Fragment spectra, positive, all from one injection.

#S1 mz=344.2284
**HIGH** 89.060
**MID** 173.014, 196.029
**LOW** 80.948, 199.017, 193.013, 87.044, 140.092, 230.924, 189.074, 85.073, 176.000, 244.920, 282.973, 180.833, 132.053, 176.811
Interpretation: [M+NH4]+ of C14H30O8; best candidate, uncertain: heptaethylene glycol, OCCOCCOCCOCCOCCOCCOCCO. Class: Organooxygen compounds. Confidence 0.67. Collision energy 60.
Assigned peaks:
  87.044 C4H7O2+
  89.060 C4H9O2+
Chance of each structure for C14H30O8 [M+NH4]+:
  heptaethylene glycol, OCCOCCOCCOCCOCCOCCOCCO, p=0.67
  none of these, p=0.33

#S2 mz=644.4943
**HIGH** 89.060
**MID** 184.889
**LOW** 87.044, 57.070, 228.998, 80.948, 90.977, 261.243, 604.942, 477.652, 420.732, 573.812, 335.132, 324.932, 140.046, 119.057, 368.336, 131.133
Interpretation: Likely CCCCCCCCCCCCOCCOCCOCCOCCOCCOCCOCCOCCOCCOCCO or a close isomer (C32H66O11, [M+NH4]+). Class: Organooxygen compounds. Confidence 0.72. Collision energy 60.
Assigned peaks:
  57.070 C4H9+
  87.044 C4H7O2+
  89.060 C4H9O2+
  261.243 C15H33O3+
Chance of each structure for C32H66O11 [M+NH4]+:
  CCCCCCCCCCCCOCCOCCOCCOCCOCCOCCOCCOCCOCCOCCO, p=0.72
  none of these, p=0.28

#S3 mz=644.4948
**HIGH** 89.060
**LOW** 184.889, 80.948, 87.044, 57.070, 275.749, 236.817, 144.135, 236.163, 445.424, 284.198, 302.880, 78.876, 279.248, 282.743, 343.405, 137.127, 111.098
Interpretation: Likely formula C32H66O11 ([M+NH4]+, ion C32H70NO11+). Confidence 0.78. Collision energy 60.
Assigned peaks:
  57.070 C4H9+
  87.044 C4H7O2+
  89.060 C4H9O2+
Chance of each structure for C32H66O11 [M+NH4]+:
  CCCCCCCCCCCCOCCOCCOCCOCCOCCOCCOCCOCCOCCOCCO, p=0.46
  none of these, p=0.54

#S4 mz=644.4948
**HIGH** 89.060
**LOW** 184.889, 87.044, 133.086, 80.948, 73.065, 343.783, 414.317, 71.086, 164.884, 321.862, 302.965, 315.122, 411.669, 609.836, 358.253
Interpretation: [M+NH4]+ of C32H66O11; a weak lead is CCCCCCCCCCCCOCCOCCOCCOCCOCCOCCOCCOCCOCCOCCO or something close to it. Class: Organooxygen compounds. Confidence 0.59. Collision energy 60.
Assigned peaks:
  87.044 C4H7O2+
  89.060 C4H9O2+
  133.086 C6H13O3+
Chance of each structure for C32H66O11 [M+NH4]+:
  CCCCCCCCCCCCOCCOCCOCCOCCOCCOCCOCCOCCOCCOCCO, p=0.59
  none of these, p=0.41

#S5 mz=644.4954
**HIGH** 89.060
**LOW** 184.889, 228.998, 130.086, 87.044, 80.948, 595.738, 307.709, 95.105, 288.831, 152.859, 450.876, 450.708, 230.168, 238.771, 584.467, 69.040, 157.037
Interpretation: Likely formula C32H66O11 ([M+NH4]+, ion C32H70NO11+). Confidence 0.76. Collision energy 60.
Assigned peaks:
  87.044 C4H7O2+
  89.060 C4H9O2+
Chance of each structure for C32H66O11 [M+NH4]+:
  CCCCCCCCCCCCOCCOCCOCCOCCOCCOCCOCCOCCOCCOCCO, p=0.46
  none of these, p=0.54

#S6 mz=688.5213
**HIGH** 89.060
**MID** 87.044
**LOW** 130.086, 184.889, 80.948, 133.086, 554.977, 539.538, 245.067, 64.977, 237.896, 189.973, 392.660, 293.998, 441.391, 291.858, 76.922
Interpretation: Tentative composition C34H74NO12+. A better scan would help confirm this. Confidence 0.73. Collision energy 60.
Assigned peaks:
  87.044 C4H7O2+
  89.060 C4H9O2+
  133.086 C6H13O3+
Chance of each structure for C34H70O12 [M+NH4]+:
  CCCCCCCCCCCCOCCOCCOCCOCCOCCOCCOCCOCCOCCOCCOCCO, p=0.11
  none of these, p=0.89

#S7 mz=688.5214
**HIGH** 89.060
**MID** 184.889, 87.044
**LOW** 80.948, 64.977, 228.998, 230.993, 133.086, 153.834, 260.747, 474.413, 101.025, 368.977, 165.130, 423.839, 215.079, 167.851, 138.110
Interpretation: Likely formula C34H70O12 ([M+NH4]+, ion C34H74NO12+). Confidence 0.74. Collision energy 60.
Assigned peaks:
  87.044 C4H7O2+
  89.060 C4H9O2+
  133.086 C6H13O3+
Chance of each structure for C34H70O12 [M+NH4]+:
  CCCCCCCCCCCCOCCOCCOCCOCCOCCOCCOCCOCCOCCOCCOCCO, p=0.17
  CCCCCCCCCOCCOCCOCCOCCOCCOCCOCCOCCOCCOCCOCCOCCC, p=0.09
  CCCCCCCOCCOCCOCCOCCOCCOCCOCCOCCOCCOCCOCCOCCCCC, p=0.07
  CCCCCCOCCOCCOCCOCCOCCOCCOCCOCCOCCOCCOCCOCCCCCC, p=0.07
  CCCCCCCCOCCOCCOCCOCCOCCOCCOCCOCCOCCOCCOCCOCCCC, p=0.06
  none of these, p=0.54

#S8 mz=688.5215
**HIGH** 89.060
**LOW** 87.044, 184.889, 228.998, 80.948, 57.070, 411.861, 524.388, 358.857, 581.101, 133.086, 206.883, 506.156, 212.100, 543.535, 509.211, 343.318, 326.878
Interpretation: Likely formula C34H70O12 ([M+NH4]+, ion C34H74NO12+). Confidence 0.74. Collision energy 60.
Assigned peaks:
  57.070 C4H9+
  87.044 C4H7O2+
  89.060 C4H9O2+
  133.086 C6H13O3+
Chance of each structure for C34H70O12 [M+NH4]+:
  CCCCCCCCCCCCOCCOCCOCCOCCOCCOCCOCCOCCOCCOCCOCCO, p=0.17
  none of these, p=0.83

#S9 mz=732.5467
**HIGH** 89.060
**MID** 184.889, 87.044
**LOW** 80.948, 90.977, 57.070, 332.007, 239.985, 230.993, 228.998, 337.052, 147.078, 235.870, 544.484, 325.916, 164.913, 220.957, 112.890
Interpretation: Likely formula C36H74O13 ([M+NH4]+, ion C36H78NO13+). Confidence 0.74. Collision energy 60.
Assigned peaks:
  57.070 C4H9+
  87.044 C4H7O2+
  89.060 C4H9O2+
Chance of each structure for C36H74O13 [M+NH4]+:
  CCCCCCCCCCCCOCCOCCOCCOCCOCCOCCOCCOCCOCCOCCOCCOCCO, p=0.38
  CCCCCCCCOCCOCCOCCOCCOCCOCCOCCOCCOCCOCCOCCOCCOCCCC, p=0.04
  CCCCCCOCCOCCOCCOCCOCCOCCOCCOCCOCCOCCOCCOCCOCCCCCC, p=0.03
  CCCCCCCOCCOCCOCCOCCOCCOCCOCCOCCOCCOCCOCCOCCOCCCCC, p=0.03
  none of these, p=0.52

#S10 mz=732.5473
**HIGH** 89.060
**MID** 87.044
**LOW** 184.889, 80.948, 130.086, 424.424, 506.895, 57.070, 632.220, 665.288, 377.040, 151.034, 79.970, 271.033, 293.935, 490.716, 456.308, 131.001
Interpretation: Likely formula C36H74O13 ([M+NH4]+, ion C36H78NO13+). Confidence 0.75. Collision energy 60.
Assigned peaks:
  57.070 C4H9+
  87.044 C4H7O2+
  89.060 C4H9O2+
Chance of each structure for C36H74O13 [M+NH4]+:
  CCCCCCCCCCCCOCCOCCOCCOCCOCCOCCOCCOCCOCCOCCOCCOCCO, p=0.46
  CCCCCCCCOCCOCCOCCOCCOCCOCCOCCOCCOCCOCCOCCOCCOCCCC, p=0.04
  CCCCCCOCCOCCOCCOCCOCCOCCOCCOCCOCCOCCOCCOCCOCCCCCC, p=0.03
  none of these, p=0.47

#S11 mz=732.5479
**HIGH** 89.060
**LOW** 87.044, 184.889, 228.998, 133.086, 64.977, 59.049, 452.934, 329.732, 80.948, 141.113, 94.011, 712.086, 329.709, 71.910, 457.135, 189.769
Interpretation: [M+NH4]+ of C36H74O13; a weak lead is CCCCCCCCCCCCOCCOCCOCCOCCOCCOCCOCCOCCOCCOCCOCCOCCO or something close to it. Confidence 0.51. Collision energy 60.
Assigned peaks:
  87.044 C4H7O2+
  89.060 C4H9O2+
  133.086 C6H13O3+
Chance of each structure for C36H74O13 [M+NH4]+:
  CCCCCCCCCCCCOCCOCCOCCOCCOCCOCCOCCOCCOCCOCCOCCOCCO, p=0.38
  CCCCCCCOCCOCCOCCOCCOCCOCCOCCOCCOCCOCCOCCOCCOCCCCC, p=0.03
  none of these, p=0.59

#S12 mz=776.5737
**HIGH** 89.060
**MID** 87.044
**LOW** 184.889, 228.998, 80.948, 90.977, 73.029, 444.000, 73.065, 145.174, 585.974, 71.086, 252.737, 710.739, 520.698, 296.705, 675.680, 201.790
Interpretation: Small ions: 89.060 C4H9O2+, 87.044 C4H7O2+. Often a marker: 89.060 (polyethylene glycol unit); isomers are possible. Collision energy 60.

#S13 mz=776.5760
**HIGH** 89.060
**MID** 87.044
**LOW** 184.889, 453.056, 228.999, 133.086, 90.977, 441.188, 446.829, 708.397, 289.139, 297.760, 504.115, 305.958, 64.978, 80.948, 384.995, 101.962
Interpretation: Tentative composition C38H82NO14+. This spectrum alone may not be enough to confirm it. Confidence 0.59. Collision energy 60.
Assigned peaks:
  87.044 C4H7O2+
  89.060 C4H9O2+
  133.086 C6H13O3+
  228.999 C8H5O8+
Chance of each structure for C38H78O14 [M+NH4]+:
  CCCCCCCCCCCCOCCOCCOCCOCCOCCOCCOCCOCCOCCOCCOCCOCCOCCO, p=0.20
  none of these, p=0.80

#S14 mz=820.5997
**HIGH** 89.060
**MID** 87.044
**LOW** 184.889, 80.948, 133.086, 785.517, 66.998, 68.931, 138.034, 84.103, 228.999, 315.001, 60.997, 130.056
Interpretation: Tentative composition C40H86NO15+. Confidence 0.66. Collision energy 60.
Assigned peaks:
  87.044 C4H7O2+
  89.060 C4H9O2+
  133.086 C6H13O3+
  228.999 C8H5O8+
Chance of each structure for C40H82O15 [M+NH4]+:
  CCCCCCCCCCCCOCCOCCOCCOCCOCCOCCOCCOCCOCCOCCOCCOCCOCCOCCO, p=0.24
  none of these, p=0.76

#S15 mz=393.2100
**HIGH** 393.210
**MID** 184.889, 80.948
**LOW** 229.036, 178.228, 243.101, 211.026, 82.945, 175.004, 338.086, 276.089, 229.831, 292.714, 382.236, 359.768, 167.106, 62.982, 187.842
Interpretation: Ion formula C16H34NaO9+; adduct and structure open. A better scan would help confirm this. Collision energy 50.

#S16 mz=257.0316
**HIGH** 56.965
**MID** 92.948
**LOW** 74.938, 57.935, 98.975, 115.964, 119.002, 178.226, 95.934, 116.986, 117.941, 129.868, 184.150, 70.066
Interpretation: Reads as inorganic or metal-containing ion. Confidence 0.80. Collision energy 80.

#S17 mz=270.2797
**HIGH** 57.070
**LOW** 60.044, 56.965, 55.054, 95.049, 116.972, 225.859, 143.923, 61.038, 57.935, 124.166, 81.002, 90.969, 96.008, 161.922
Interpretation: [M+H]+ of C17H35NO; a weak lead is Capsi-amide, CC(=O)NCCCCCCCCCCCCC(C)C or something close to it. Confidence 0.60. Collision energy 80.
Assigned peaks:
  55.054 C4H7+
  57.070 C4H9+
  60.044 C2H6NO+
Chance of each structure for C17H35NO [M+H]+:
  Capsi-amide, CC(=O)NCCCCCCCCCCCCC(C)C, p=0.60
  none of these, p=0.40

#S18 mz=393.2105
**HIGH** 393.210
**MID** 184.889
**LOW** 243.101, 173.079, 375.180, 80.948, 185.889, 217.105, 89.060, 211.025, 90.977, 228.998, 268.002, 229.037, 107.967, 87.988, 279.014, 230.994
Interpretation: Likely formula C16H34O9 ([M+Na]+, ion C16H34NaO9+). Collision energy 40.

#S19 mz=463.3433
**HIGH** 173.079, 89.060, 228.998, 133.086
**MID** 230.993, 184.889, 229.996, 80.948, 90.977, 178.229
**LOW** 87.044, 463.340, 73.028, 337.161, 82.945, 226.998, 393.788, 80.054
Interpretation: Small ions: 133.086 C6H13O3+, 89.060 C4H9O2+, 87.044 C4H7O2+, 73.028 C3H5O2+. Often a marker: 133.086 (polyethylene glycol unit), 89.060 (polyethylene glycol unit); isomers are possible. Collision energy 40.

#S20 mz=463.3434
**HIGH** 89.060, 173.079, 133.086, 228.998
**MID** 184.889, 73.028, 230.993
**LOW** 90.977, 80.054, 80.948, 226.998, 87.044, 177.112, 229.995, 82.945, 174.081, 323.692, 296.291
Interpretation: Small ions: 133.086 C6H13O3+, 89.060 C4H9O2+, 87.044 C4H7O2+, 73.028 C3H5O2+. Often a marker: 133.086 (polyethylene glycol unit), 89.060 (polyethylene glycol unit); isomers are possible. Collision energy 40.

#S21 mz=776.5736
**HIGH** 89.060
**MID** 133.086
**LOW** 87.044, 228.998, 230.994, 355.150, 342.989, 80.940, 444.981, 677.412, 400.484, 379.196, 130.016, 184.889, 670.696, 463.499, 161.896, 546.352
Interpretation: Tentative composition C38H82NO14+. Confidence 0.59. Collision energy 40.
Assigned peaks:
  87.044 C4H7O2+
  89.060 C4H9O2+
  133.086 C6H13O3+
  228.998 C8H5O8+
Chance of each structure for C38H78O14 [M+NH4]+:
  CCCCCCCCCCCCOCCOCCOCCOCCOCCOCCOCCOCCOCCOCCOCCOCCOCCO, p=0.46
  none of these, p=0.54

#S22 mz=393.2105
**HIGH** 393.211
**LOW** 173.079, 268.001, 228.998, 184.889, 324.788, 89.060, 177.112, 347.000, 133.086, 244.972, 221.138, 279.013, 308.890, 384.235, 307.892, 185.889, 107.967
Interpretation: Ion formula C16H34NaO9+; adduct and structure open. A better scan would help confirm this. Collision energy 15.

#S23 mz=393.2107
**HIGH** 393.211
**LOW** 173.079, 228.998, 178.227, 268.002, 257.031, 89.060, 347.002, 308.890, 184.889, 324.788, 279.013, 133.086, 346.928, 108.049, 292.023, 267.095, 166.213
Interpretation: Ion formula C16H34NaO9+; adduct and structure open. A better scan would help confirm this. Collision energy 15.

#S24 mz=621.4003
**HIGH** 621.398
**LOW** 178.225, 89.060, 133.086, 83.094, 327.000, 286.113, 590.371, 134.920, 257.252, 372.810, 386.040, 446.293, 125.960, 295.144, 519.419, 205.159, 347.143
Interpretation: Tentative composition C30H62KO10+. Another ion of the same compound would help confirm this. Collision energy 20.

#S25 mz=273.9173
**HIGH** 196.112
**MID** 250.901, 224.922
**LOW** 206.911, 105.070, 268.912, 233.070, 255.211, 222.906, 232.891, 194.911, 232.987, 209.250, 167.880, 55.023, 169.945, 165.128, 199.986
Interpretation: Reads as inorganic or metal-containing ion. Confidence 0.80. Collision energy 20.

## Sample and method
Source given for the study: Homo sapiens
Project: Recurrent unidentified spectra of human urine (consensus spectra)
